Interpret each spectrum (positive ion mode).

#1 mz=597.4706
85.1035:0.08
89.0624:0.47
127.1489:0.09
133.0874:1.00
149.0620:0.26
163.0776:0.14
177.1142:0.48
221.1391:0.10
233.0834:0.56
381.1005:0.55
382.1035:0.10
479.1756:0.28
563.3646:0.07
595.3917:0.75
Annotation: Small ions: 127.1489 C9H19+. Retention 437 s.

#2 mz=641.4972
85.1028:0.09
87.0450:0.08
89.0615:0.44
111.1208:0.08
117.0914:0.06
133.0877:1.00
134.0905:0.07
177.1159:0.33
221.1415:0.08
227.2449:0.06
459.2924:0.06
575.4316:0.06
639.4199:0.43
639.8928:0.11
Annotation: Small ions: 89.0615 C4H9O2+, 87.0450 C4H7O2+, 85.1028 C6H13+. Commonly read as 89.0615 (polyethylene glycol unit), though other structures fit. Retention 437 s.

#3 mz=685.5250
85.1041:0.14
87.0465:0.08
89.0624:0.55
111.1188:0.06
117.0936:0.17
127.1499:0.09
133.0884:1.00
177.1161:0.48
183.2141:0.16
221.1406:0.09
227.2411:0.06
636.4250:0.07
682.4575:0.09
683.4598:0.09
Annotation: Small ions: 127.1499 C9H19+, 111.1188 C8H15+. Retention 442 s.

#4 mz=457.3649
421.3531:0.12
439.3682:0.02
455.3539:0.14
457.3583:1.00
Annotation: Tentative composition C30H47O3+. The selected precursor is its M+2 isotope peak. Retention 484 s.

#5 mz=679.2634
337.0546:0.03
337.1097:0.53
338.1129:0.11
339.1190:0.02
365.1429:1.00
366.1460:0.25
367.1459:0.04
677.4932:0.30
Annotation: Candidate ion formulas, none certain: C33H43O15+ 0.19. Retention 484 s.

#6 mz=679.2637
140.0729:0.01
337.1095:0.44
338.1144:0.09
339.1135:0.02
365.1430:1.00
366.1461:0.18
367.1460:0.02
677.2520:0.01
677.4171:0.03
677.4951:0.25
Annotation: Candidate ion formulas, none certain: C33H43O15+ 0.27. Retention 485 s.

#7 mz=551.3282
421.1965:0.04 [C25H26FN2O3+]
449.2502:0.07 [C29H34FO3+]
450.2591:0.04 [C32H33FN+]
451.2747:0.05
477.2565:0.07 [C29H34FN2O3+ (loss of C4H10O)]
478.2532:0.05
495.2544:0.03
496.2699:0.04
549.3137:0.08
551.3279:1.00 [C33H44FN2O4+ (precursor)]
Annotation: C33H44FN2O4+; most likely C33H43FN2O4 as [M+H]+. No structure assigned. A better scan would help confirm this. (p = 0.71). Retention 505 s.
Structure candidates for C33H43FN2O4 [M+H]+, most likely first: Cc1nc2c(cc(C3CCC(C)(C)CC3)n2C)c(-c2cc(F)c3c(c2C)CCCO3)c1C(OC(C)(C)C)C(=O)O (0.27) | something else (0.73)

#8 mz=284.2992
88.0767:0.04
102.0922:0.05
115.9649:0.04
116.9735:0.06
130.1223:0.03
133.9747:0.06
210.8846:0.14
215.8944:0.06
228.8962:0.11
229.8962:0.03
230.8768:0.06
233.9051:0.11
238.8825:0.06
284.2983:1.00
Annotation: Likely inorganic or metal-containing ion. A better scan would help confirm this. (p = 0.76). Retention 508 s.

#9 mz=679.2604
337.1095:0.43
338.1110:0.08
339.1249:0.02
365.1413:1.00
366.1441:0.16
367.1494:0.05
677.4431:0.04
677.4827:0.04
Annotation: Candidate ion formulas, none certain: C33H43O15+ 0.36. Retention 515 s.

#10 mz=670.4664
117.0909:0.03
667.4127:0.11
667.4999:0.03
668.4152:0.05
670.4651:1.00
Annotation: Tentative composition C38H65NNaO7+. This ion alone may not settle the call. Retention 524 s.

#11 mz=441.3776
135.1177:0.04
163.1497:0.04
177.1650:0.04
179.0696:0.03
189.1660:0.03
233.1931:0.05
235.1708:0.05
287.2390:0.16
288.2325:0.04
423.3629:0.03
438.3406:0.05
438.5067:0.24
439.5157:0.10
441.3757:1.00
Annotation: Ion formula C30H49O2+; adduct and structure open. A better scan would help confirm this. Retention 536 s.

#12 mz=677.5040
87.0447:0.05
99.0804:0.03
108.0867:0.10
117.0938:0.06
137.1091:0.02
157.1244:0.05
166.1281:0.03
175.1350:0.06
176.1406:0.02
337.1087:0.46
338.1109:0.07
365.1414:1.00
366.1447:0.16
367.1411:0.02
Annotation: Tentative composition C37H70N2NaO7+. A better scan would help confirm this. Retention 538 s.

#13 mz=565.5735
281.2977:0.13 [C18H37N2+]
282.2826:1.00 [C18H36NO+]
283.2849:0.13
299.3100:0.27
300.3113:0.07
309.3312:0.11
310.3144:0.95 [C20H40NO+]
311.3174:0.25
327.3424:0.32
328.3478:0.06
562.3387:0.03
565.5757:0.10
Annotation: [M+H]+ of C36H72N2O2; a weak lead is N-[2-(hexadecanoylamino)ethyl]octadecanamide, CCCCCCCCCCCCCCCCCC(=O)NCCNC(=O)CCCCCCCCCCCCCCC or something close to it. A better scan would help confirm this. (p = 0.64). Retention 541 s.
Structure candidates for C36H72N2O2 [M+H]+, most likely first: N-[2-(hexadecanoylamino)ethyl]octadecanamide, CCCCCCCCCCCCCCCCCC(=O)NCCNC(=O)CCCCCCCCCCCCCCC (0.64) | something else (0.36)

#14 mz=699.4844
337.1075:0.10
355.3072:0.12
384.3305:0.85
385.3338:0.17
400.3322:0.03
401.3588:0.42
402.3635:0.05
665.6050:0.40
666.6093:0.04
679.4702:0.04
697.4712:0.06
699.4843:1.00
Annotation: A weak lead: PC 30:4, C38H68NO8P, [M+H]+. The selected precursor is its M+1 isotope peak. (p = 0.61). Retention 548 s.

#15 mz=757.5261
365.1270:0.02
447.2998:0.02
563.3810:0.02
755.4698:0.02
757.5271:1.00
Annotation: Tentative composition C42H75N2NaO6P+. This ion alone may not settle the call. (p = 0.84). Retention 560 s.

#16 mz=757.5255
117.0922:0.01 [C6H13O2+]
175.1338:0.01 [C9H19O3+]
186.1207:0.01
215.1506:0.01 [C12H20N2Na+]
337.1041:0.01
338.1165:0.01
389.2531:0.01
447.3007:0.01
505.3421:0.01
563.3804:0.01
621.4276:0.01
679.4614:0.01
755.4536:0.01
757.5273:1.00 [C42H75N2NaO6P+ (precursor)]
Annotation: Tentative composition C42H75N2NaO6P+. This ion alone may not settle the call. (p = 0.84). Retention 561 s.

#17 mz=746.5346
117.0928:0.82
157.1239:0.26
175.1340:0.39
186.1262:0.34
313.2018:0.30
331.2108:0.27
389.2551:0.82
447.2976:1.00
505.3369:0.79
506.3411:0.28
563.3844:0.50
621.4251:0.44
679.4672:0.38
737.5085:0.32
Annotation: Small ions: 117.0928 C6H13O2+. Retention 562 s.

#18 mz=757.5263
117.0895:0.01 [C6H13O2+]
175.1332:0.01 [C9H19O3+]
186.1244:0.01 [C11H17NNa+]
273.1892:0.01
313.2014:0.01
331.2133:0.01
389.2561:0.01
447.3018:0.01
505.3463:0.01
563.3913:0.01
621.4254:0.01
679.4602:0.01
755.4808:0.01
757.5264:1.00 [C42H75N2NaO6P+ (precursor)]
Annotation: Tentative composition C42H75N2NaO6P+. This ion alone may not settle the call. (p = 0.87). Retention 562 s.

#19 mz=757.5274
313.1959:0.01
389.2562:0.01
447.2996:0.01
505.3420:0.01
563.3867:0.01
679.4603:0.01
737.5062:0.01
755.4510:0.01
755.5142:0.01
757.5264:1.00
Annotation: Tentative composition C42H75N2NaO6P+. This ion alone may not settle the call. (p = 0.87). Retention 567 s.

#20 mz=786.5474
117.0923:0.02 [C6H13O2+]
175.1317:0.01 [C9H19O3+]
186.1276:0.01
233.1806:0.01
337.1055:0.01
389.2509:0.01
447.2946:0.01
505.3381:0.02
563.3967:0.01
621.4348:0.02
679.4647:0.01
680.4714:0.01
786.5468:1.00 [C44H78NNaO7P+ (precursor)]
Annotation: Tentative composition C44H78NNaO7P+. This ion alone may not settle the call. (p = 0.62). Retention 572 s.

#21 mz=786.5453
117.0912:0.01 [C6H13O2+]
157.1239:0.01 [C9H17O2+]
175.1296:0.01
186.1265:0.01
233.1762:0.01 [C12H25O4+]
389.2501:0.01
390.2607:0.01
447.2962:0.01
448.2982:0.01
505.3406:0.02
563.3818:0.01
621.4215:0.01 [C34H63NaO6P+]
679.4544:0.01
786.5466:1.00 [C44H78NNaO7P+ (precursor)]
Annotation: Likely the lipid PC O-36:6 (C44H78NO7P, [M+Na]+). This ion alone may not settle the call. (p = 0.73). Retention 574 s.

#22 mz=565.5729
281.2981:0.15 [C18H37N2+]
282.2816:0.95 [C18H36NO+]
283.2835:0.20
299.3070:0.26 [C18H39N2O+]
309.3317:0.12
310.3128:1.00 [C20H40NO+]
311.3163:0.13
312.3188:0.03
327.3375:0.23 [C20H43N2O+]
328.3424:0.04
563.3832:0.04
565.5752:0.09
Annotation: Likely N-[2-(hexadecanoylamino)ethyl]octadecanamide, CCCCCCCCCCCCCCCCCC(=O)NCCNC(=O)CCCCCCCCCCCCCCC or a close isomer (C36H72N2O2, [M+H]+). Likely class: Fatty Acyls. (p = 0.73). Retention 575 s.
Structure candidates for C36H72N2O2 [M+H]+, most likely first: N-[2-(hexadecanoylamino)ethyl]octadecanamide, CCCCCCCCCCCCCCCCCC(=O)NCCNC(=O)CCCCCCCCCCCCCCC (0.73) | something else (0.27)

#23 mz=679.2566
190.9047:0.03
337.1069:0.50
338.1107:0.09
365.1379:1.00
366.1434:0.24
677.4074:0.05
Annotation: Candidate ion formulas, none certain: C33H43O15+ 0.24; C40H39O10+ 0.10. Retention 584 s.

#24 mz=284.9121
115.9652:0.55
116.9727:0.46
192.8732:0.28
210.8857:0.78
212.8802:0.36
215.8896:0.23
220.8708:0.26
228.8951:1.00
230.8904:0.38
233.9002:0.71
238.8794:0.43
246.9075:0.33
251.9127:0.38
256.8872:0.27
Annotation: Likely inorganic or metal-containing ion. (p = 0.80). Retention 614 s.

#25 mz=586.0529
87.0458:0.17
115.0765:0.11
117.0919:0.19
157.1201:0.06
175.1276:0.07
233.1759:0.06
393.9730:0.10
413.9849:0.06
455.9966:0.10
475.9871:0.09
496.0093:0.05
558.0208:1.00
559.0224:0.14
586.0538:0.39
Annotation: Precursor loses C2H4 to 558.0208. Small ions: 87.0458 C4H7O2+. Retention 632 s.

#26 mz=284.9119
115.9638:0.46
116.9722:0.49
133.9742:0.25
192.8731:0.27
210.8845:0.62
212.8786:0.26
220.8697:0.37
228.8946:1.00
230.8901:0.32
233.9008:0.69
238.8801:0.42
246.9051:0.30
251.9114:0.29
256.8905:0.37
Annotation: Likely inorganic or metal-containing ion. (p = 0.80). Retention 646 s.

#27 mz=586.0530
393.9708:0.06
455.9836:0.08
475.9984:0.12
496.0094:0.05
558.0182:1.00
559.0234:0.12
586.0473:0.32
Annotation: Precursor loses C2H4 to 558.0182. Candidate ion formulas, none certain: C18H20NO21+ 0.11. Retention 660 s.

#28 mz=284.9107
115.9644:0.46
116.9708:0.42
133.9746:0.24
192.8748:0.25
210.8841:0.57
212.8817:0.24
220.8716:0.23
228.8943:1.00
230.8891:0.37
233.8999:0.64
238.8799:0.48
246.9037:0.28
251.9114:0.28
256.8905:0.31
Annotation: Likely inorganic or metal-containing ion. (p = 0.80). Retention 679 s.

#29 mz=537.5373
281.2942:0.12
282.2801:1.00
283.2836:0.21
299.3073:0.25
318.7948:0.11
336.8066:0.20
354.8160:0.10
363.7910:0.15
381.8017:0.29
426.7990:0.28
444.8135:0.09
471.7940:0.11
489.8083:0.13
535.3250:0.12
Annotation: [M+H]+ of C34H68N2O2; a weak lead is N-[2-(hexadecanoylamino)ethyl]hexadecanamide, CCCCCCCCCCCCCCCC(=O)NCCNC(=O)CCCCCCCCCCCCCCC or something close to it. Much of the strong signal is not assigned to this ion. Retention 679 s.

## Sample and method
Species: Homo sapiens
Instrument: maXis
Preparation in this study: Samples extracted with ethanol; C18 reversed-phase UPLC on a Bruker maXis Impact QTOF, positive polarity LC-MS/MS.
Method: C18 RP-UPLC maXis Impact positive mode
Clinical group: healthy late preterm infant
Material: skin swab
MassIVE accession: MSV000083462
